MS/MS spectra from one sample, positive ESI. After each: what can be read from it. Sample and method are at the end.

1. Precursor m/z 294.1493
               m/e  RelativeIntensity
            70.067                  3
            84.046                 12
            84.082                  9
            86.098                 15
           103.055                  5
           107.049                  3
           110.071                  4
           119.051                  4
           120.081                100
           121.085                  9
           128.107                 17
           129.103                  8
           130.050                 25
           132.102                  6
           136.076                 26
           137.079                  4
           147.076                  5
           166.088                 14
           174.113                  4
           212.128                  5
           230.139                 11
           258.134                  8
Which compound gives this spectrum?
Low-mass fragments fit 136.076 C8H10NO+, 132.102 C6H14NO2+, 130.050 C5H8NO3+, 129.103 C6H13N2O+, 128.107 C7H14NO+, 120.081 C8H10N+, 103.055 C8H7+. Candidate ion formulas, none certain: C19H20NO2+ (score 0.25, explains 35%). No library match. It comes off at 0.5 min.

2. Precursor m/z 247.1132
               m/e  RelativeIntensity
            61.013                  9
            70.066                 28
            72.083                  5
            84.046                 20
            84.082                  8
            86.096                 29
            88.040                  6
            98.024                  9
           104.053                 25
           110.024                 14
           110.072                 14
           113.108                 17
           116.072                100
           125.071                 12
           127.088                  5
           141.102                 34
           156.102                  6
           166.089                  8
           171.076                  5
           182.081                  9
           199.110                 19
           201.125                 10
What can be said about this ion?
Losses from the precursor: CH4S to 199.110. Low-mass fragments fit 127.088 C6H11N2O+, 116.072 C5H10NO2+, 113.108 C6H13N2+, 98.024 C4H4NO2+, 88.040 C3H6NO2+, 70.066 C4H8N+. No formula scored well. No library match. It comes off at 0.8 min.

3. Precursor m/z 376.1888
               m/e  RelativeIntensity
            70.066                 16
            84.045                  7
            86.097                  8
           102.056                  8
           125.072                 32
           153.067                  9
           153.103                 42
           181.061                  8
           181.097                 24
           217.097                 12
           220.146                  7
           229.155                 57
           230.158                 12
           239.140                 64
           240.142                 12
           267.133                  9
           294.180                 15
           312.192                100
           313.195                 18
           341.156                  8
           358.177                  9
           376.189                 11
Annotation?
Ion formula probably C16H30N3O5S+. Confidence 0.66. It comes off at 1.5 min.
Fragment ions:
376.189 = C16H30N3O5S+ precursor
341.156 = C16H25N2O4S+ (loss of H2O + NH3)
312.192 = C15H26N3O4+ (loss of CH4OS)
239.140 = C12H19N2O3+ (loss of C4H11NO2S)
229.155 = C11H21N2O3+ (loss of C5H9NO2S)
220.146 = C12H18N3O+ (loss of C4H12O4S)
181.061 = C8H9N2O3+ (loss of C8H21NO2S)
153.103 = C8H13N2O+
153.067 = C7H9N2O2+
125.072 = C6H9N2O+
102.056 = C4H8NO2+
86.097 = C5H12N+
84.045 = C4H6NO+
70.066 = C4H8N+

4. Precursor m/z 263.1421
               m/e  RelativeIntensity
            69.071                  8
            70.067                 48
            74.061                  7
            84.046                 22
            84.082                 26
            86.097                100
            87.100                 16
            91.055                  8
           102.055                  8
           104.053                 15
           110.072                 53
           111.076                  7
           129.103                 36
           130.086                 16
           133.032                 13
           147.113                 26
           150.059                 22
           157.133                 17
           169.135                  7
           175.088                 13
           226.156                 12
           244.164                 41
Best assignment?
[M+H]+ of C11H22N2O3S; a weak lead is H-Ile-Met-OH, CCC(C)C(N)C(=O)NC(CCSC)C(=O)O or something close to it. Likely class: Carboxylic acids and derivatives. Confidence 0.63. It comes off at 1.7 min.
Possible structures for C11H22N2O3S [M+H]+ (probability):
Leu-met, CSCCC(NC(=O)C(N)CC(C)C)C(=O)O: 0.17
H-Ile-Met-OH, CCC(C)C(N)C(=O)NC(CCSC)C(=O)O: 0.06
other: 0.77
Fragment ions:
169.135 = C9H17N2O+ (loss of C2H6O2S)
157.133 = C8H17N2O+ (loss of C3H6O2S)
150.059 = C5H12NO2S+ (loss of C6H11NO)
147.113 = C6H15N2O2+ (loss of C5H8OS)
133.032 = C5H9O2S+ (loss of C6H14N2O)
130.086 = C6H12NO2+ (loss of C5H11NOS)
129.103 = C6H13N2O+ (loss of C5H10O2S)
104.053 = C4H10NS+ (loss of C7H13NO3)
102.055 = C4H8NO2+ (loss of C7H15NOS)
91.055 = C7H7+ (loss of C4H16N2O3S)
86.097 = C5H12N+ (loss of C6H11NO3S)
74.061 = C3H8NO+ (loss of C8H15NO2S)
69.071 = C5H9+ (loss of C6H14N2O3S)

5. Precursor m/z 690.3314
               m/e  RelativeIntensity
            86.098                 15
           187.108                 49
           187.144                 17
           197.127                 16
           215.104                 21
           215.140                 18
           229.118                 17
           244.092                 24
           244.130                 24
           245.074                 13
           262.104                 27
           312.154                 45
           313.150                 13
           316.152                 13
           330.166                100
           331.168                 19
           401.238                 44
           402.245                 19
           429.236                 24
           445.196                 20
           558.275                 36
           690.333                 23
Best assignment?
C28H48N7O13+; most likely C28H47N7O13 as [M+H]+. No structure assigned. Confidence 0.79. It comes off at 1.8 min.
Fragment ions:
690.333 = C28H48N7O13+ precursor
558.275 = C19H40N7O12+ (loss of C9H8O)
445.196 = C18H29N4O9+
313.150 = C12H25O9+
262.104 = C9H16N3O6+
245.074 = C4H13N4O8+
244.130 = C10H18N3O4+
215.140 = C10H19N2O3+
197.127 = C8H15N5O+•
187.108 = C8H15N2O3+

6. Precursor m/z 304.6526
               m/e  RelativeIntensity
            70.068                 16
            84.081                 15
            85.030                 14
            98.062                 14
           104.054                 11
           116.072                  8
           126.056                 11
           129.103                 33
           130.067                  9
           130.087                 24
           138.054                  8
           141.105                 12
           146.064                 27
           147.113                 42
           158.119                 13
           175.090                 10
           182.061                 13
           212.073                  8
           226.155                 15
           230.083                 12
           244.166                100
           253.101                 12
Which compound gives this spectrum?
Low-mass fragments fit 84.081 C5H10N+. No formula scored well. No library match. It comes off at 1.9 min.

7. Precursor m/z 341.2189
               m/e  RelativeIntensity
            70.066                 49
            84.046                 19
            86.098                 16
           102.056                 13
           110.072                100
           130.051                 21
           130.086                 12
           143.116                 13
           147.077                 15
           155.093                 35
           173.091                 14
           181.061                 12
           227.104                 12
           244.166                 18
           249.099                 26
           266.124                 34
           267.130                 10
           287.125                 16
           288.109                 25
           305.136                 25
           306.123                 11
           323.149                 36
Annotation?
Ion formula probably C16H29N4O4+. Confidence 0.55. It comes off at 2.1 min.
Fragment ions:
244.166 = C11H22N3O3+ (loss of C5H7NO)
227.104 = C10H15N2O4+ (loss of C6H14N2)
181.061 = C8H9N2O3+ (loss of C8H20N2O)
155.093 = C6H11N4O+ (loss of C10H18O3)
147.077 = C5H11N2O3+ (loss of C11H18N2O)
130.086 = C6H12NO2+
130.051 = C5H8NO3+
110.072 = C5H8N3+
102.056 = C4H8NO2+
86.098 = C5H12N+
70.066 = C4H8N+

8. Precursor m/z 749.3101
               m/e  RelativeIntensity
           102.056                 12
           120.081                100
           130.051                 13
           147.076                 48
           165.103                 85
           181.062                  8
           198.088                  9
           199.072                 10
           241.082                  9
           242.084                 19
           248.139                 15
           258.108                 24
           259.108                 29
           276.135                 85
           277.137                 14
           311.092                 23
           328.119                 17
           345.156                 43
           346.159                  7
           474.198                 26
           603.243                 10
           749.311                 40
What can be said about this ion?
C32H45N8O13+; most likely C32H44N8O13 as [M+H]+. No structure assigned. Confidence 0.86. It comes off at 2.1 min.
Possible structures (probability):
C=C(NC(=O)C(CCC(N)=O)NC(=O)C(N)Cc1ccccc1)C(=O)NC(CCC(=O)O)C(=O)NC(CCC(=O)O)C(=O)NC(CCC(N)=O)C(=O)O as [M+H]+ (in silico): 0.16
NC(=O)CCC(NC(=O)C(CCC(=O)O)NC(=O)C(CCC(=O)O)NC(=O)C(CO)NC(=O)C(CCC(N)=O)NC(=O)C(N)Cc1ccccc1)C(=O)O as [M+H-H2O]+: 0.10
other: 0.74
Fragment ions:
749.311 = C32H45N8O13+ precursor
276.135 = C14H18N3O3+
259.108 = C14H15N2O3+
258.108 = C8H14N6O4+•
248.139 = C11H16N6O+•
241.082 = C10H13N2O5+
198.088 = C8H12N3O3+
181.062 = C8H9N2O3+
165.103 = C9H13N2O+
130.051 = C5H8NO3+
120.081 = C8H10N+
102.056 = C4H8NO2+

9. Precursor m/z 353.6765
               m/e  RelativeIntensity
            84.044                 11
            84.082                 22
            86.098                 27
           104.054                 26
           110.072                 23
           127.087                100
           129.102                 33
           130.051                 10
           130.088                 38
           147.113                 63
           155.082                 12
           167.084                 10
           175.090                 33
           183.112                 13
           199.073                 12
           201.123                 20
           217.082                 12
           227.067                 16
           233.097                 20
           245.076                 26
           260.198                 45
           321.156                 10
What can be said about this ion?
Low-mass fragments fit 147.113 C6H15N2O2+, 127.087 C6H11N2O+, 110.072 C5H8N3+. No formula scored well. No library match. It comes off at 2.2 min.

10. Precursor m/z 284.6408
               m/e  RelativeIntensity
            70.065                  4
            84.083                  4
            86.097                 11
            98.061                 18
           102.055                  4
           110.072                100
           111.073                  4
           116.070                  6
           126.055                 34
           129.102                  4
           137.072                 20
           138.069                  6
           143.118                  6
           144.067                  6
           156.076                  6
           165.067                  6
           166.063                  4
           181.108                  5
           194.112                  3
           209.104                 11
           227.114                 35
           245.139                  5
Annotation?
No formula scored well. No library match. It comes off at 2.2 min.

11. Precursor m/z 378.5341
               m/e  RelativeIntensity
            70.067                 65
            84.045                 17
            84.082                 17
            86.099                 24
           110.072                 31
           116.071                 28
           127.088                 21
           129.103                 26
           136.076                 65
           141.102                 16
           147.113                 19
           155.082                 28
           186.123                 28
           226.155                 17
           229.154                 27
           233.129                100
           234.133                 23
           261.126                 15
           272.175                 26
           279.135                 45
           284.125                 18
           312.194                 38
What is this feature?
Low-mass fragments fit 155.082 C7H11N2O2+, 147.113 C6H15N2O2+, 136.076 C8H10NO+, 129.103 C6H13N2O+, 127.088 C6H11N2O+, 116.071 C5H10NO2+, 110.072 C5H8N3+, 84.082 C5H10N+, 84.045 C4H6NO+. No formula scored well. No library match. It comes off at 2.4 min.

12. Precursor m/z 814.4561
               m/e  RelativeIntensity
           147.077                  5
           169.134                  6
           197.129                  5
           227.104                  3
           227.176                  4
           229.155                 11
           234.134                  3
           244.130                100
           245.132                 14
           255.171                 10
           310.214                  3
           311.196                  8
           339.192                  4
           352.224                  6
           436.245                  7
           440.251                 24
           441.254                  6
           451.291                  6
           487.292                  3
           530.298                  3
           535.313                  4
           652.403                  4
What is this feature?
C37H64N7O13+; most likely C37H63N7O13 as [M+H]+. No structure assigned. Confidence 0.77. It comes off at 3.2 min.
Fragment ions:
436.245 = C22H34N3O6+
352.224 = C18H30N3O4+
255.171 = C13H23N2O3+
244.130 = C10H18N3O4+
229.155 = C11H21N2O3+
197.129 = C10H17N2O2+
169.134 = C9H17N2O+
147.077 = C5H11N2O3+

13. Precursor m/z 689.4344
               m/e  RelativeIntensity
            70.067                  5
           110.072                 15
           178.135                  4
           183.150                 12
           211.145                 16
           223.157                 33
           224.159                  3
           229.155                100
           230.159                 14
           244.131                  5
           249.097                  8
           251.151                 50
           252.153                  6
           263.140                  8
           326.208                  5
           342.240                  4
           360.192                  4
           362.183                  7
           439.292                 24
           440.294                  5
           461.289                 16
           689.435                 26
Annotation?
C34H57N8O7+; most likely C34H56N8O7 as [M+H]+. No structure assigned. Confidence 0.97. It comes off at 3.2 min.
Possible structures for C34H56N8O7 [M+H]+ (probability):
CC(C)CC(NC(=O)C1CCCN1C(=O)C(CC(C)C)NC(=O)C1CCCN1C(=O)C(CC(C)C)NC(=O)C(N)Cc1cnc[nH]1)C(=O)O: 0.28
other: 0.72
Fragment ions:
689.435 = C34H57N8O7+ precursor
461.289 = C23H37N6O4+
263.140 = C14H19N2O3+
249.097 = C10H17O7+
229.155 = C11H21N2O3+
223.157 = C11H19N4O+
211.145 = C11H19N2O2+
183.150 = C10H19N2O+
178.135 = C10H16N3+
110.072 = C5H8N3+

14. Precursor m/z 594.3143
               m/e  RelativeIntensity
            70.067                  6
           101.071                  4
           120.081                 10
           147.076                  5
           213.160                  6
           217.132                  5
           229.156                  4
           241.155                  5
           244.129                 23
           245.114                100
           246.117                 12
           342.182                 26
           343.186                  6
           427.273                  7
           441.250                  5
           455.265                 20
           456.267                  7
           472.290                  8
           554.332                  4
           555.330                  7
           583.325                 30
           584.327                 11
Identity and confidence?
Low-mass fragments fit 147.076 C5H11N2O3+, 120.081 C8H10N+. No formula scored well. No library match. It comes off at 3.5 min.

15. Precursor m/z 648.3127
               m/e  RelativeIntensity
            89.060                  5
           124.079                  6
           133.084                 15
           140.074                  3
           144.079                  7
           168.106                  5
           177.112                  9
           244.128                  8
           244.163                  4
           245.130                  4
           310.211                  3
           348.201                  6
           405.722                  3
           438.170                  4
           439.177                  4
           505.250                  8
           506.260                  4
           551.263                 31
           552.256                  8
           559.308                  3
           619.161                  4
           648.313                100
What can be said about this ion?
C31H43N7NaO7+; most likely C31H43N7O7 as [M+Na]+. No structure assigned. Another ion of the same compound would help confirm this. Confidence 0.79. It comes off at 4.0 min.
Fragment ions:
648.313 = C31H43N7NaO7+ precursor
552.256 = C25H35N7NaO6+ (loss of C6H8O)
506.260 = C22H37N5NaO7+ (loss of C9H6N2)
505.250 = C22H36N5NaO7+•
245.130 = C14H17N2O2+
144.079 = C8H11NNa+

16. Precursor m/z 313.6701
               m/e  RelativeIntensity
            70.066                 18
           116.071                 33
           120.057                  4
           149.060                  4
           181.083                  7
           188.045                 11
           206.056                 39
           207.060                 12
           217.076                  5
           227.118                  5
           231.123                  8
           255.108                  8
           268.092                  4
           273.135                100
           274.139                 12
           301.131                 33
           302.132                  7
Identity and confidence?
Low-mass fragments fit 70.066 C4H8N+. No formula scored well. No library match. It comes off at 4.0 min.

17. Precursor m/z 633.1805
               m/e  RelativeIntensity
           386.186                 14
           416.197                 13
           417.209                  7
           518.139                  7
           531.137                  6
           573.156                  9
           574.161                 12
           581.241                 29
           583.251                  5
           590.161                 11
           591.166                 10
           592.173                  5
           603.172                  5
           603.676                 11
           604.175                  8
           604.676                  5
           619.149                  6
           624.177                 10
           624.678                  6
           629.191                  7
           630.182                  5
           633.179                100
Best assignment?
Ion formula probably C28H34NaO15+. It comes off at 4.4 min.

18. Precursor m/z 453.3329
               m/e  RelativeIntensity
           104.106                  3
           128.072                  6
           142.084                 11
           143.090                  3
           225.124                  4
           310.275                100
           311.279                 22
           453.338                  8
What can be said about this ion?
Candidate ion formulas, none certain: C25H45N2O5+ (score 0.14, explains 46%). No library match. It comes off at 4.7 min.

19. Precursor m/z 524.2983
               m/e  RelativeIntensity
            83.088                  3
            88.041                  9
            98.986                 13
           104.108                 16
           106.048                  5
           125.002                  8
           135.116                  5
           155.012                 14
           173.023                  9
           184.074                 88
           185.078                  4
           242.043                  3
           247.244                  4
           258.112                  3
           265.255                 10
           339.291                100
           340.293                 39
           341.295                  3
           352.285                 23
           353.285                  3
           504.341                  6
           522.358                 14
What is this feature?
A weak lead: LPS 18:1, C24H46NO9P, [M+H]+. Confidence 0.64. It comes off at 5.2 min.
Fragment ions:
352.285 = C21H38NO3+ (loss of C3H9O6P)
339.291 = C21H39O3+ (loss of C3H8NO6P)
184.074 = C5H15NO4P+
155.012 = C3H8O5P+
104.108 = C5H14NO+

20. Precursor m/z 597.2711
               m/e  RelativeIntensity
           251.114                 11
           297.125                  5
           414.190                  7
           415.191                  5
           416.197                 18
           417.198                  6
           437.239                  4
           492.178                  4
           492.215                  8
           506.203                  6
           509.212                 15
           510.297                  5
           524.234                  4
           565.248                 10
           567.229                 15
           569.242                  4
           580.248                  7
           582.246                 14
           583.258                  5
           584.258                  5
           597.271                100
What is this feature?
Losses from the precursor: NH3 to 580.248, C2H4 to 569.242. No formula scored well. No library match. It comes off at 5.4 min.

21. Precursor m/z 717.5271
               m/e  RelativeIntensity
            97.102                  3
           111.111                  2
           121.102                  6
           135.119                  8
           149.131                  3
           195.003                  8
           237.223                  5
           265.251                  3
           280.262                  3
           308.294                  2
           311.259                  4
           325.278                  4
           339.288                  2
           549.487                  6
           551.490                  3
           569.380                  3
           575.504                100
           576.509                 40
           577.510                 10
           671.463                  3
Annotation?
Ion formula C39H75NO8P+; adduct and structure open. Likely class: Glycerophospholipids. What was isolated is the M+1 isotope of that ion. Confidence 0.98. It comes off at 7.6 min.

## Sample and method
Sample origin: Escherichia coli
Instrument: impact HD
Strain: BL21
Extract: methanol-water (4:1)
Project: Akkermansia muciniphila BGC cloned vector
